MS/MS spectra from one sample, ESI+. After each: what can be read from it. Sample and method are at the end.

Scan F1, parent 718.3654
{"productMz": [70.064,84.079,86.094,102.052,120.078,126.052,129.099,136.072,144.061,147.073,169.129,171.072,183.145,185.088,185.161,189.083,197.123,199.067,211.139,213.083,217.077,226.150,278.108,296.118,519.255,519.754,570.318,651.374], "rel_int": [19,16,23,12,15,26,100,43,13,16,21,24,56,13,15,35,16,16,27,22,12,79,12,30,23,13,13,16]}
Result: Low-mass fragments fit 84.079 C5H10N+, 70.064 C4H8N+. Possible markers: 84.079 (lysine or pipecolate immonium), 70.064 (proline immonium). Elutes at 3.5 min.

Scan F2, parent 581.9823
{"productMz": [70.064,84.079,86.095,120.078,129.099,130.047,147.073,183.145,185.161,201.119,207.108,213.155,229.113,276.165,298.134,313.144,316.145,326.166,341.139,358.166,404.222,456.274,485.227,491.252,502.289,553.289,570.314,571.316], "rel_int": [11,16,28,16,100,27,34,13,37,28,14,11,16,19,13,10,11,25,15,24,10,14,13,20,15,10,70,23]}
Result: Low-mass fragments fit 86.095 C5H12N+, 84.079 C5H10N+, 70.064 C4H8N+. Possible markers: 86.095 (leucine or isoleucine immonium), 84.079 (lysine or pipecolate immonium). Elutes at 3.5 min.

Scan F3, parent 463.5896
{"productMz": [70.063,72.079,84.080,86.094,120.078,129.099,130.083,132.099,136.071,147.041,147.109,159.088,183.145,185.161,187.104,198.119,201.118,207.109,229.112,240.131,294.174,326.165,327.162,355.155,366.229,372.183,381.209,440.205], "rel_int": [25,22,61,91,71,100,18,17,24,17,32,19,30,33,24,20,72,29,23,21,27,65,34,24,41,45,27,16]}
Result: Low-mass fragments fit 84.080 C5H10N+, 72.079 C4H10N+, 70.063 C4H8N+. Possible markers: 84.080 (lysine or pipecolate immonium), 70.063 (proline immonium). Elutes at 3.5 min.

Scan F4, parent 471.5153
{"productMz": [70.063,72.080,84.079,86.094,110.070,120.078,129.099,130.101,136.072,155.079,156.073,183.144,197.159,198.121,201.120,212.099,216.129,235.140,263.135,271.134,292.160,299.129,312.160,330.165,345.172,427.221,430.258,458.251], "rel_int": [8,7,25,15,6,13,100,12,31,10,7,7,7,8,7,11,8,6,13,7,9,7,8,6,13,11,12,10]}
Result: Low-mass fragments fit 84.079 C5H10N+, 72.080 C4H10N+. Possible markers: 84.079 (lysine or pipecolate immonium). Elutes at 3.5 min.

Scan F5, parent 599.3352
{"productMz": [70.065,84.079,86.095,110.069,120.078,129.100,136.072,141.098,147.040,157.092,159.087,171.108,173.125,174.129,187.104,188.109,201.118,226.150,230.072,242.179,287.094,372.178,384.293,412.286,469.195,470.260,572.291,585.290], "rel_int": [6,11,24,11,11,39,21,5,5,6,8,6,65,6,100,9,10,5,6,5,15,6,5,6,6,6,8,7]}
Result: Low-mass fragments fit 86.095 C5H12N+, 84.079 C5H10N+, 70.065 C4H8N+. Possible markers: 86.095 (leucine or isoleucine immonium). Elutes at 3.5 min.

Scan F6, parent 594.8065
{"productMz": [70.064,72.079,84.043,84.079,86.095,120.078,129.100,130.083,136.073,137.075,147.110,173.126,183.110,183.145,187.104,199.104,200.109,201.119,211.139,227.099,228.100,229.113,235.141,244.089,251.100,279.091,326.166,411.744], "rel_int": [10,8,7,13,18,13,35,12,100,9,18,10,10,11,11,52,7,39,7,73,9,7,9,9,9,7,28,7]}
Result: Low-mass fragments fit 86.095 C5H12N+, 84.079 C5H10N+, 72.079 C4H10N+, 70.064 C4H8N+. Possible markers: 86.095 (leucine or isoleucine immonium). Elutes at 3.5 min.

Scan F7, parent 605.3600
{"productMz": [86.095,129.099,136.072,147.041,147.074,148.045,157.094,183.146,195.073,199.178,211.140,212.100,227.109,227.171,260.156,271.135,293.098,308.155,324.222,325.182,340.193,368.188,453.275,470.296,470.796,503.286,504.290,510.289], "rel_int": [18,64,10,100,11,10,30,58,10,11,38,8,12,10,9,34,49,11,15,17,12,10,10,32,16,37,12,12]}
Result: Low-mass fragments fit 86.095 C5H12N+. Possible markers: 86.095 (leucine or isoleucine immonium). Elutes at 3.5 min.

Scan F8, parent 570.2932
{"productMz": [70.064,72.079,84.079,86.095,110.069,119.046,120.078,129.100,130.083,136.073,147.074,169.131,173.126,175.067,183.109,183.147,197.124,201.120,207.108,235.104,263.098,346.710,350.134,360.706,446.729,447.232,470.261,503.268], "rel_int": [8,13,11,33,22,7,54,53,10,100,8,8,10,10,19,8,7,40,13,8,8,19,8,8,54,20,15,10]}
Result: Low-mass fragments fit 86.095 C5H12N+, 84.079 C5H10N+, 72.079 C4H10N+, 70.064 C4H8N+. Possible markers: 86.095 (leucine or isoleucine immonium). Elutes at 3.5 min.

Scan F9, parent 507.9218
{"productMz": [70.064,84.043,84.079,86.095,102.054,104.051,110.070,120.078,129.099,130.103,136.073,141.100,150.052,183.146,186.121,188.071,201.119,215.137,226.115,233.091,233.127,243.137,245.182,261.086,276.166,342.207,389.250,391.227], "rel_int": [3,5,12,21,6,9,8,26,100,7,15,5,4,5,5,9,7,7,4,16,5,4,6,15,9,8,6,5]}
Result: Low-mass fragments fit 102.054 C4H8NO2+, 86.095 C5H12N+, 84.079 C5H10N+. Possible markers: 86.095 (leucine or isoleucine immonium). Elutes at 3.6 min.

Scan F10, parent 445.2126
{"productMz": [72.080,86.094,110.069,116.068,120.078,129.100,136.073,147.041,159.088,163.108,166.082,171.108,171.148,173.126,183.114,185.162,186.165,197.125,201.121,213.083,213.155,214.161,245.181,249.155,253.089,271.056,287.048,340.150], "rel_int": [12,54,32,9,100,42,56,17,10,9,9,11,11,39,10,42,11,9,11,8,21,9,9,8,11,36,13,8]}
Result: Low-mass fragments fit 72.080 C4H10N+. Elutes at 3.6 min.

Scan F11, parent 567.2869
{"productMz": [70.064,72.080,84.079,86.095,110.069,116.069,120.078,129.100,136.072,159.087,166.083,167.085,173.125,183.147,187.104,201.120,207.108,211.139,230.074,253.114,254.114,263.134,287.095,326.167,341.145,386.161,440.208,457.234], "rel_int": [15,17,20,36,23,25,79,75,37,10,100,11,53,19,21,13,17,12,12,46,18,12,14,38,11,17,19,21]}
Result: Low-mass fragments fit 116.069 C5H10NO2+, 86.095 C5H12N+, 84.079 C5H10N+, 72.080 C4H10N+, 70.064 C4H8N+. Possible markers: 86.095 (leucine or isoleucine immonium), 84.079 (lysine or pipecolate immonium), 70.064 (proline immonium). Elutes at 3.6 min.

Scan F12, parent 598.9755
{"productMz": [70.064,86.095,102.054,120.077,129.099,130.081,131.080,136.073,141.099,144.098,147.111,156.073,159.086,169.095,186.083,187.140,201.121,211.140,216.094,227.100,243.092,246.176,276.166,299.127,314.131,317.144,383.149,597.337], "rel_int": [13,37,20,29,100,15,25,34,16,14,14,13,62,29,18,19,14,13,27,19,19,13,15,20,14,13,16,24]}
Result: Low-mass fragments fit 147.111 C6H15N2O2+, 102.054 C4H8NO2+, 86.095 C5H12N+, 70.064 C4H8N+. Possible markers: 86.095 (leucine or isoleucine immonium). Elutes at 3.6 min.

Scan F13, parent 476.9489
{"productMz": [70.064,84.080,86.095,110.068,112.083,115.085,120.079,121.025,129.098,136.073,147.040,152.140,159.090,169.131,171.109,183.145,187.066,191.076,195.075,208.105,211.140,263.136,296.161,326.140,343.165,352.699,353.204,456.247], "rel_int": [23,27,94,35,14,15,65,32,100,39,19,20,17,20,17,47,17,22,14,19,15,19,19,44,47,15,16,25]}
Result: Low-mass fragments fit 115.085 C5H11N2O+, 86.095 C5H12N+, 84.080 C5H10N+, 70.064 C4H8N+. Possible markers: 86.095 (leucine or isoleucine immonium), 84.080 (lysine or pipecolate immonium), 70.064 (proline immonium). Elutes at 3.6 min.

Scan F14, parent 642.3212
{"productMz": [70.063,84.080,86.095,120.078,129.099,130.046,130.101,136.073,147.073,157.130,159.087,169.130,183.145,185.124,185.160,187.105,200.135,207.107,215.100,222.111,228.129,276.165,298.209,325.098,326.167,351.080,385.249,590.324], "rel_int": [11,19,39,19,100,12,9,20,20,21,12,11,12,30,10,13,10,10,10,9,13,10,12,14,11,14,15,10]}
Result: Low-mass fragments fit 86.095 C5H12N+, 84.080 C5H10N+, 70.063 C4H8N+. Possible markers: 86.095 (leucine or isoleucine immonium), 84.080 (lysine or pipecolate immonium). Elutes at 3.6 min.

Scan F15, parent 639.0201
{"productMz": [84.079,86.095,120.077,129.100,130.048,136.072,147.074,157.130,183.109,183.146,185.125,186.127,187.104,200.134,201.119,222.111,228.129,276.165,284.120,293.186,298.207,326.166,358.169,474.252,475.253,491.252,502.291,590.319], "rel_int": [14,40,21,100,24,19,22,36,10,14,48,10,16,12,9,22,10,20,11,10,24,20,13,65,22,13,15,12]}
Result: Low-mass fragments fit 86.095 C5H12N+, 84.079 C5H10N+. Possible markers: 86.095 (leucine or isoleucine immonium). Elutes at 3.6 min.

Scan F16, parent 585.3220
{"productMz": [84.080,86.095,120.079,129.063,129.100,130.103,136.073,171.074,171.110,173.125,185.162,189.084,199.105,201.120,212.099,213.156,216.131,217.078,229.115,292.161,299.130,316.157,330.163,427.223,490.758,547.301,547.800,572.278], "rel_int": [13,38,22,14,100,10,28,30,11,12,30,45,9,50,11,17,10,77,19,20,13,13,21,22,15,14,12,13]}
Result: Low-mass fragments fit 86.095 C5H12N+, 84.080 C5H10N+. Possible markers: 86.095 (leucine or isoleucine immonium). Elutes at 3.7 min.

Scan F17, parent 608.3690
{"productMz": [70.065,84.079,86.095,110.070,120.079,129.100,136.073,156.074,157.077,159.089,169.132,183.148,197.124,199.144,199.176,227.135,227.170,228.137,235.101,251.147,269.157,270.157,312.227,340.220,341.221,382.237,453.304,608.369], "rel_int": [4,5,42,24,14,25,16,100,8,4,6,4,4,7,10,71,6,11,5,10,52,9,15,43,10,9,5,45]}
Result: Best ion formula, uncertain: C29H50N7O7+. This scan alone may not settle the call. Estimated probability 0.66. Elutes at 3.7 min.
Fragment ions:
70.065 C4H8N+
86.095 C5H12N+
110.070 C5H8N3+
183.148 C10H19N2O+
197.124 C5H17N4O4+
199.144 C10H19N2O2+
227.135 C6H19N4O5+
312.227 C16H30N3O3+
608.369 C29H50N7O7+ (precursor)

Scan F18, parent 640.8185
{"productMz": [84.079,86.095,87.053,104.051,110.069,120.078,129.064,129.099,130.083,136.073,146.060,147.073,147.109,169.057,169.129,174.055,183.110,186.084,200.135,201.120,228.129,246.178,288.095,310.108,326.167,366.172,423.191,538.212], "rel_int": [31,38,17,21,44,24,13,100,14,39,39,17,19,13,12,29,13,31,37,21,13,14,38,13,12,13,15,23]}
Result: Low-mass fragments fit 86.095 C5H12N+, 84.079 C5H10N+. Possible markers: 86.095 (leucine or isoleucine immonium), 84.079 (lysine or pipecolate immonium). Elutes at 3.7 min.

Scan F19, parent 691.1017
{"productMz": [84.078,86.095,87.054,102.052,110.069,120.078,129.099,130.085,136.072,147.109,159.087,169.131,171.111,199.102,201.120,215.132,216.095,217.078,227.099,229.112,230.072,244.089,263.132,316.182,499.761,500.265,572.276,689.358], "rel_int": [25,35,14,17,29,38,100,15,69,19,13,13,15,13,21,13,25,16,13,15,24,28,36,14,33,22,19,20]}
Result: Low-mass fragments fit 87.054 C3H7N2O+, 86.095 C5H12N+. Possible markers: 86.095 (leucine or isoleucine immonium). Elutes at 3.7 min.

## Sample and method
Species: Solanum tuberosum
MS platform: maXis
Preparation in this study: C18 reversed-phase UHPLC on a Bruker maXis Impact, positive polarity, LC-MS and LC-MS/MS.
This injection: method: C18 RP-UHPLC, positive mode, maXis Impact
Dataset: Food potato 2018
Keywords: Food, potato
